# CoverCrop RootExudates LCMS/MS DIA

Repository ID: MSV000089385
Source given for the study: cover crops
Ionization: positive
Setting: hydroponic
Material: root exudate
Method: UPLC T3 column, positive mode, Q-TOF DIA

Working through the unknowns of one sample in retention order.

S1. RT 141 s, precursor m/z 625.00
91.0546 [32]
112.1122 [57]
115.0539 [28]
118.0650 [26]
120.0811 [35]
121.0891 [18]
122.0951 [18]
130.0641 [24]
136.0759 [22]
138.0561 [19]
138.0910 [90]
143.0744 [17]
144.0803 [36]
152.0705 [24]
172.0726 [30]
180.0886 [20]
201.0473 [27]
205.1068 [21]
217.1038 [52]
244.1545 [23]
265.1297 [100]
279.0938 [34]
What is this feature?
Likely inorganic or metal-containing ion. This scan alone may not settle the call.

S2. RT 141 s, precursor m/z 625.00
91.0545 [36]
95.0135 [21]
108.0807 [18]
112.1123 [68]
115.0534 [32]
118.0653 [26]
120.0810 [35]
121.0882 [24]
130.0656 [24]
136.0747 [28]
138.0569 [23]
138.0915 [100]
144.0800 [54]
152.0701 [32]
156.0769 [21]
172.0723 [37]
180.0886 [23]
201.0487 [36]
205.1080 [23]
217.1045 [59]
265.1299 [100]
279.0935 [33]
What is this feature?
Likely inorganic or metal-containing ion. This scan alone may not settle the call.

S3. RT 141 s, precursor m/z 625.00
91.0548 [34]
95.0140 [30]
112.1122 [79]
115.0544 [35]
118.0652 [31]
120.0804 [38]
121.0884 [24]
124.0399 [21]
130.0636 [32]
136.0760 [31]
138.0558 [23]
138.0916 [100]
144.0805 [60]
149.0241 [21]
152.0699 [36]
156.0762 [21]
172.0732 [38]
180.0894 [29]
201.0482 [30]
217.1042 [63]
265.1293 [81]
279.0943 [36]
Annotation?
Likely inorganic or metal-containing ion. This scan alone may not settle the call.

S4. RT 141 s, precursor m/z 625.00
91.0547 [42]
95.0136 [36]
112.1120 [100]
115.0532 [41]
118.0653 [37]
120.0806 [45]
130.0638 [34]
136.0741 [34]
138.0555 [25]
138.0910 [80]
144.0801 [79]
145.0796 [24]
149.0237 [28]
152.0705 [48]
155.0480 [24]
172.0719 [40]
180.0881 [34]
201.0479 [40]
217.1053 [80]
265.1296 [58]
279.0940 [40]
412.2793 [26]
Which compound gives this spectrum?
Likely inorganic or metal-containing ion. This scan alone may not settle the call.

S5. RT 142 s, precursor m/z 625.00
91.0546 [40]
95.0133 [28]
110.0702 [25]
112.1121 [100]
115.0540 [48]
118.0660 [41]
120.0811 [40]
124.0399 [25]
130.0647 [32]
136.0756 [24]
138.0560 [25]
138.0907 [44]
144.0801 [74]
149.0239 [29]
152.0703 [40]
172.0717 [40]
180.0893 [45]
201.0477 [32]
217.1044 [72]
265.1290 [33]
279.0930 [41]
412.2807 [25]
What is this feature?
Likely inorganic or metal-containing ion. This scan alone may not settle the call.

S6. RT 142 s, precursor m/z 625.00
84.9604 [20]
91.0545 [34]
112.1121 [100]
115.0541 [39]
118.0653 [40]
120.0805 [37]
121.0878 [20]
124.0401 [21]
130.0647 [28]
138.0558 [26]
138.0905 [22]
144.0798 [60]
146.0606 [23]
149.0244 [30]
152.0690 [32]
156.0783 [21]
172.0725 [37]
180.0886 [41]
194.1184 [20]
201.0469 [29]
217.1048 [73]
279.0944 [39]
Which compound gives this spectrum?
Likely inorganic or metal-containing ion. This scan alone may not settle the call.

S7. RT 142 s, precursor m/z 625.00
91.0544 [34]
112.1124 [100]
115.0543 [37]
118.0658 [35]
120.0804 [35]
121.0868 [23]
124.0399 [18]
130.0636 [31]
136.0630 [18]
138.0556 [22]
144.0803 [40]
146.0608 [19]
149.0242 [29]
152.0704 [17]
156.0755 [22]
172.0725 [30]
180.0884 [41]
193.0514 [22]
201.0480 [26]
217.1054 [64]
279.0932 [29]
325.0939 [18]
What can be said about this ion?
Likely inorganic or metal-containing ion. This scan alone may not settle the call.

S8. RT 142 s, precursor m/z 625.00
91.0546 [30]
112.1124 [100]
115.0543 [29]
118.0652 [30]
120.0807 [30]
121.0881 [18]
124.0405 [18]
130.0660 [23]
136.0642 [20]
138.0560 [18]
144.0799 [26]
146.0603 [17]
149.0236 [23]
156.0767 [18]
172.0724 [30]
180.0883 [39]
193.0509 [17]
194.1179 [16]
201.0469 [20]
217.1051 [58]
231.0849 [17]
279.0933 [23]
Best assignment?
Likely inorganic or metal-containing ion. This scan alone may not settle the call.

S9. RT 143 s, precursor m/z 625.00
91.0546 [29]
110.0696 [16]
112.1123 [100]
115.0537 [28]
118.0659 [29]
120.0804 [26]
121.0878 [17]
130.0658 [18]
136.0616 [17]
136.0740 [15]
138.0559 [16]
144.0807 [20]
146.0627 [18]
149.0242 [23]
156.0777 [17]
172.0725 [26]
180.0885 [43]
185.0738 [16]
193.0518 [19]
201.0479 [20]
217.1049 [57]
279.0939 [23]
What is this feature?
Likely inorganic or metal-containing ion. This scan alone may not settle the call.

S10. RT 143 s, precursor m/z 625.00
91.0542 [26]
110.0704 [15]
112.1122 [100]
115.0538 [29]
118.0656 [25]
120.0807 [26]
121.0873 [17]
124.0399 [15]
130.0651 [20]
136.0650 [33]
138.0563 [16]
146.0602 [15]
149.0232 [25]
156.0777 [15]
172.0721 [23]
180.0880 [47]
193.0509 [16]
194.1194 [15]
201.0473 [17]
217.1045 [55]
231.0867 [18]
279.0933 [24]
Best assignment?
Likely inorganic or metal-containing ion. This scan alone may not settle the call.

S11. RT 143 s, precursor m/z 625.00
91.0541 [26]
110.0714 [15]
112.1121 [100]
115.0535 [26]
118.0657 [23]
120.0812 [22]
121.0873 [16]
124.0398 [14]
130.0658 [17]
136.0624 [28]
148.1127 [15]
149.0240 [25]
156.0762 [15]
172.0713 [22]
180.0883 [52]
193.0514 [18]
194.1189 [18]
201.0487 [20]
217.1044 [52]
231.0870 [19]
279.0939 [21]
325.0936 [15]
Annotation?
Likely inorganic or metal-containing ion. This scan alone may not settle the call.

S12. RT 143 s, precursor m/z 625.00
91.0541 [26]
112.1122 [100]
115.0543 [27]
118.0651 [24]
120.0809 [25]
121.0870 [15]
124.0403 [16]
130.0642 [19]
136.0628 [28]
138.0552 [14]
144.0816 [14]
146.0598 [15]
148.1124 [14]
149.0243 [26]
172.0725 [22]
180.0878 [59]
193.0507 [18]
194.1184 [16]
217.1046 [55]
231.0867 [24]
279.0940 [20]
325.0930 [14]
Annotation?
Likely inorganic or metal-containing ion. This scan alone may not settle the call.

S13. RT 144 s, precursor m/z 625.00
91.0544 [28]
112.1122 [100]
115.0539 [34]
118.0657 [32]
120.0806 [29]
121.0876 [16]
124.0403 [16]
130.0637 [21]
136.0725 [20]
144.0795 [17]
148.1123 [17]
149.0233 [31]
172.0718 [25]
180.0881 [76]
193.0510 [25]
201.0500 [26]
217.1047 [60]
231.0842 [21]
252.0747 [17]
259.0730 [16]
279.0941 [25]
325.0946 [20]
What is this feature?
Likely inorganic or metal-containing ion. This scan alone may not settle the call.

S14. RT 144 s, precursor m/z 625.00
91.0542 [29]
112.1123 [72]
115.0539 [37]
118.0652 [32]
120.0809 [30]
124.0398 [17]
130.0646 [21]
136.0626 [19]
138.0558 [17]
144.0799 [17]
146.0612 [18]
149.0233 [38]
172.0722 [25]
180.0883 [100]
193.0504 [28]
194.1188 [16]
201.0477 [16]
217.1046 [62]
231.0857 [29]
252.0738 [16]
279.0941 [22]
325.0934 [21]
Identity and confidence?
Likely inorganic or metal-containing ion. This scan alone may not settle the call.

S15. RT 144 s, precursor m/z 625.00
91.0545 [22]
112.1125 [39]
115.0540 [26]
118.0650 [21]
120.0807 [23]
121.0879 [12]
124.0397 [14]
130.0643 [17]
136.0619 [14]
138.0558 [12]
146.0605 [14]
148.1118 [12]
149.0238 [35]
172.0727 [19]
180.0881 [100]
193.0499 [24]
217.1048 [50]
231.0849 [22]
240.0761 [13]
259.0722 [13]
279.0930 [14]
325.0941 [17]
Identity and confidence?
Likely inorganic or metal-containing ion. This scan alone may not settle the call.

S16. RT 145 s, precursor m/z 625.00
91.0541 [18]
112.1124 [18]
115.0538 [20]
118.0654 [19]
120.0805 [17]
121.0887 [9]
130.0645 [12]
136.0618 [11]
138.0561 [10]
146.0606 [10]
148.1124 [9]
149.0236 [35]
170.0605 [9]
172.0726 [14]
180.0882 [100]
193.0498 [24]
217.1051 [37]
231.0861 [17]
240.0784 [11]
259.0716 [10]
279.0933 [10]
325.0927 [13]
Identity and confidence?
Likely inorganic or metal-containing ion. This scan alone may not settle the call.

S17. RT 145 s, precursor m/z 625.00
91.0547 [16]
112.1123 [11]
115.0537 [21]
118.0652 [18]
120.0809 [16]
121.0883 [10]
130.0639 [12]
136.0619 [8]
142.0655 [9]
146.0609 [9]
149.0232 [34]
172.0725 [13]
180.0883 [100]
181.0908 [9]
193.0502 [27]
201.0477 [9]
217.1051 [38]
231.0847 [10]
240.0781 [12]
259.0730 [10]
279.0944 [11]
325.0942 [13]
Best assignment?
Likely inorganic or metal-containing ion. This scan alone may not settle the call.

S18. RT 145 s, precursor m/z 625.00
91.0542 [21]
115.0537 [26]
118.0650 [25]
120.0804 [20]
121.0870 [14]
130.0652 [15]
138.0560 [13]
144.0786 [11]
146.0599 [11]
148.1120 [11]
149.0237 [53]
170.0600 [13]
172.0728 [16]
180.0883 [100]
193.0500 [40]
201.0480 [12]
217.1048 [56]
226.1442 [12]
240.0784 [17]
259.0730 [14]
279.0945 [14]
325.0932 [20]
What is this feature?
Likely inorganic or metal-containing ion. This scan alone may not settle the call.

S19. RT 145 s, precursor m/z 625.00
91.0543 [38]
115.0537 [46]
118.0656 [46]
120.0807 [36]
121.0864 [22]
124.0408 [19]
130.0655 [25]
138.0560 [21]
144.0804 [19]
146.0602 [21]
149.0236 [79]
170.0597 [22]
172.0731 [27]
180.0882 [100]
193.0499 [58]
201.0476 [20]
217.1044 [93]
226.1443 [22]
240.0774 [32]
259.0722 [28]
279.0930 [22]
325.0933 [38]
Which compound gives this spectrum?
Likely inorganic or metal-containing ion. This scan alone may not settle the call.

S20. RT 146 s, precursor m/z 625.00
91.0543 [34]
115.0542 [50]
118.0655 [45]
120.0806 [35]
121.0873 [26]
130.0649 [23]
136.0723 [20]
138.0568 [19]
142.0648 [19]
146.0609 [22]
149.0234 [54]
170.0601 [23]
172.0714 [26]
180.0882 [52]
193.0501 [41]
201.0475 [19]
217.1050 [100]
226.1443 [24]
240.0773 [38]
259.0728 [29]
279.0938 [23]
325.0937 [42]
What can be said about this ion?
Likely inorganic or metal-containing ion. This scan alone may not settle the call.

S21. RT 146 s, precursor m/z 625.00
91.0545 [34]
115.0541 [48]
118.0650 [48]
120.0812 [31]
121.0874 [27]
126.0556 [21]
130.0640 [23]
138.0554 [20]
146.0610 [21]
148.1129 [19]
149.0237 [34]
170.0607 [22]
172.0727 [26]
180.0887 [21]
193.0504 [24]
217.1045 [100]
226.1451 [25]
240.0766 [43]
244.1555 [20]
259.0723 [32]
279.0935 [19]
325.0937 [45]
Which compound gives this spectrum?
Likely inorganic or metal-containing ion. This scan alone may not settle the call.

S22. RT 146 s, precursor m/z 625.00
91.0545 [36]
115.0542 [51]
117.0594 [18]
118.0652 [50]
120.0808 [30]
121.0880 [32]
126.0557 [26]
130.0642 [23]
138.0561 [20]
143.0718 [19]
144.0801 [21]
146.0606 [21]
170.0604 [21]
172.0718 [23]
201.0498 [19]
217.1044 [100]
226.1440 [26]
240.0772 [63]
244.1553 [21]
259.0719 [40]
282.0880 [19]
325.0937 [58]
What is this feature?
Likely inorganic or metal-containing ion. This scan alone may not settle the call.
